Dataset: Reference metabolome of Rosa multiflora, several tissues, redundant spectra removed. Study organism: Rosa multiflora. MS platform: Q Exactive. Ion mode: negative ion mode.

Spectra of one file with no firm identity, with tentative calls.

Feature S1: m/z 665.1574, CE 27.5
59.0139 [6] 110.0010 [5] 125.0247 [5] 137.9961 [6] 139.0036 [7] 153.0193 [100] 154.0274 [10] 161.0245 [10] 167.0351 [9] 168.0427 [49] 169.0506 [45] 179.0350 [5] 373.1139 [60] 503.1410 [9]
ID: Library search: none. Ranked ion formulas (unconfirmed): C26H33O20- 0.90; C37H30O10P- 0.09. If right, neutral C26H34O20, [M-H]-. Under C26H33O20-: fragments: 503.1410 C21H27O14-, 373.1139 C16H21O10-, 179.0350 C9H7O4-, 169.0506 C8H9O4-, 167.0351 C8H7O4-, 161.0245 C9H5O3-, 153.0193 C7H5O4-, 125.0247 C6H5O3-, 59.0139 C2H3O2-.

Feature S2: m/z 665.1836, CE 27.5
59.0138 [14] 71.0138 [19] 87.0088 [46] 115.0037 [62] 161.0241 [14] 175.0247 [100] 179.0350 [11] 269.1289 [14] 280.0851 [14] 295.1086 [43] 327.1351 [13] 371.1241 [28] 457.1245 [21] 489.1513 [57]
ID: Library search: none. No formula scored well. Precursor loses C6H8O6 to 489.1513. Small ions: 115.0037 C4H3O4-, 87.0088 C3H3O3-, 71.0138 C3H3O2-, 59.0138 C2H3O2-.

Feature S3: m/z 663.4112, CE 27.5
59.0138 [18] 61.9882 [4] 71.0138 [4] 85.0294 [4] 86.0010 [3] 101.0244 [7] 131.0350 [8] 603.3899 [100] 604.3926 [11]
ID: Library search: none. No formula scored well. Precursor loses C2H4O2 to 603.3899. Small ions: 101.0244 C4H5O3-, 59.0138 C2H3O2-.

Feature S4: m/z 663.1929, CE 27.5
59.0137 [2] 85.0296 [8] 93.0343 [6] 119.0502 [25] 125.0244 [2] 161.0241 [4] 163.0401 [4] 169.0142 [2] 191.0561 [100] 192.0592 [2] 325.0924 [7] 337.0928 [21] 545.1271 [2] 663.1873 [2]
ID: Tentative composition C31H35O16-.
Peak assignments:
- 663.1873 = C31H35O16- precursor
- 337.0928 = C16H17O8-
- 325.0924 = C15H17O8-
- 191.0561 = C7H11O6-
- 119.0502 = C8H7O-
- 93.0343 = C6H5O-
- 85.0296 = C4H5O2-

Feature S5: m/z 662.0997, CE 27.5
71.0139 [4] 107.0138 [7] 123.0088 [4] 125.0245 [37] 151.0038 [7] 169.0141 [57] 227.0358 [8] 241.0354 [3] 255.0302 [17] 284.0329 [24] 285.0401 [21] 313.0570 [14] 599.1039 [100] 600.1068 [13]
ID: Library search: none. Ranked ion formulas (unconfirmed): C28H24NO18- 0.87. If right, neutral C28H25NO18, [M-H]-. Under C28H24NO18-: fragments: 313.0570 C13H13O9-, 285.0401 C15H9O6-, 227.0358 C13H7O4-, 169.0141 C7H5O5-, 125.0245 C6H5O3-, 71.0139 C3H3O2-.

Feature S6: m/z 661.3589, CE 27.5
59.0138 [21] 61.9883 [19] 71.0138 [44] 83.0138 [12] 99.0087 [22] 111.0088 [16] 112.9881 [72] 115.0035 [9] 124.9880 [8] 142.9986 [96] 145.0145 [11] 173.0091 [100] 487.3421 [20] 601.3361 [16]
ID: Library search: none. No formula scored well. Small ions: 145.0145 C5H5O5-, 142.9986 C5H3O5-, 115.0035 C4H3O4-, 111.0088 C5H3O3-, 99.0087 C4H3O3-, 83.0138 C4H3O2-, 71.0138 C3H3O2-, 59.0138 C2H3O2-.

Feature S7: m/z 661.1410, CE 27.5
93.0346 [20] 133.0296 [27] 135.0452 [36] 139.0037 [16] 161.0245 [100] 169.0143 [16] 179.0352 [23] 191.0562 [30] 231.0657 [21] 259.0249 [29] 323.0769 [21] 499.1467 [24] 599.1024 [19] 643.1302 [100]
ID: Tentative composition C30H29O17-.
Peak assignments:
- 643.1302 = C30H27O16- (H2O lost)
- 323.0769 = C15H15O8-
- 259.0249 = C13H7O6-
- 231.0657 = C13H11O4-
- 191.0562 = C7H11O6-
- 179.0352 = C9H7O4-
- 169.0143 = C7H5O5-
- 161.0245 = C9H5O3-
- 135.0452 = C8H7O2-
- 133.0296 = C8H5O2-
- 93.0346 = C6H5O-

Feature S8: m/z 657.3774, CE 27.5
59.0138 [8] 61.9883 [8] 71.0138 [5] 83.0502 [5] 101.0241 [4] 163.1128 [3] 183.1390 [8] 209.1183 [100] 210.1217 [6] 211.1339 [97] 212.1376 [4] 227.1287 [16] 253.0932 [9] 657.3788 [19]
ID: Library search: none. No formula scored well. Small ions: 83.0502 C5H7O-, 59.0138 C2H3O2-.

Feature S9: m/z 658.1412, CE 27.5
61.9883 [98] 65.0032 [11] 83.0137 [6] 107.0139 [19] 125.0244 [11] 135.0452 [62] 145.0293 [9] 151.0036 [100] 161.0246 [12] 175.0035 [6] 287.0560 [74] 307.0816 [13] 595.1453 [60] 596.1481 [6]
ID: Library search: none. No formula scored well. Small ions: 125.0244 C6H5O3-, 83.0137 C4H3O2-.

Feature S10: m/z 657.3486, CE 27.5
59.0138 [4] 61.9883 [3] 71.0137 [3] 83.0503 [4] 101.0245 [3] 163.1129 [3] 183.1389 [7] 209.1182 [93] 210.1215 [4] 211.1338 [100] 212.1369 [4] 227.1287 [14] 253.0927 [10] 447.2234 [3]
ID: C33H53O13-; most likely C33H54O13 as [M-H]-. No structure assigned.
Peak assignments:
- 253.0927 = C9H17O8-
- 227.1287 = C12H19O4-
- 211.1338 = C12H19O3-
- 209.1182 = C12H17O3-
- 183.1389 = C11H19O2-

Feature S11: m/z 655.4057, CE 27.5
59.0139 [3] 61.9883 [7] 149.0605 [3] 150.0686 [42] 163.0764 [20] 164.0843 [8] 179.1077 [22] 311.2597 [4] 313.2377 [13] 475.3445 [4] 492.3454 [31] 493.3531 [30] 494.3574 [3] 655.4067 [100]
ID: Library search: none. No formula scored well. Precursor loses C6H10O5 to 493.3531. Small ions: 59.0139 C2H3O2-.

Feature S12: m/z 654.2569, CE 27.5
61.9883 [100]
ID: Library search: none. No formula scored well.

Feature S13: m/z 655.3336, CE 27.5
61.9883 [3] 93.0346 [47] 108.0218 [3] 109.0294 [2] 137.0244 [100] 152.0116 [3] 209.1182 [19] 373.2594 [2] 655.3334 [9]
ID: Tentative composition C33H51O13-.
Peak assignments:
- 655.3334 = C33H51O13- precursor
- 209.1182 = C12H17O3-
- 137.0244 = C7H5O3-
- 93.0346 = C6H5O-

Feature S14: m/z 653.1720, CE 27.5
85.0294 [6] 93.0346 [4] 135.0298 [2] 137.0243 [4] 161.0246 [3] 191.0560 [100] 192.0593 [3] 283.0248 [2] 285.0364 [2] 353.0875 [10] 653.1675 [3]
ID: C29H33O17-; most likely C29H34O17 as [M-H]-. No structure assigned.
Peak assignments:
- 653.1675 = C29H33O17- precursor
- 353.0875 = C16H17O9-
- 191.0560 = C7H11O6-
- 93.0346 = C6H5O-
- 85.0294 = C4H5O2-

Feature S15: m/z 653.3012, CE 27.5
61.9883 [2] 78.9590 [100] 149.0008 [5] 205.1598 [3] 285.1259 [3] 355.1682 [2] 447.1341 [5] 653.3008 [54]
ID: Tentative composition C33H51O9P2-.
Peak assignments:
- 653.3008 = C33H51O9P2- precursor
- 447.1341 = C19H29O8P2-
- 149.0008 = C4H6O4P-
- 78.9590 = O3P-
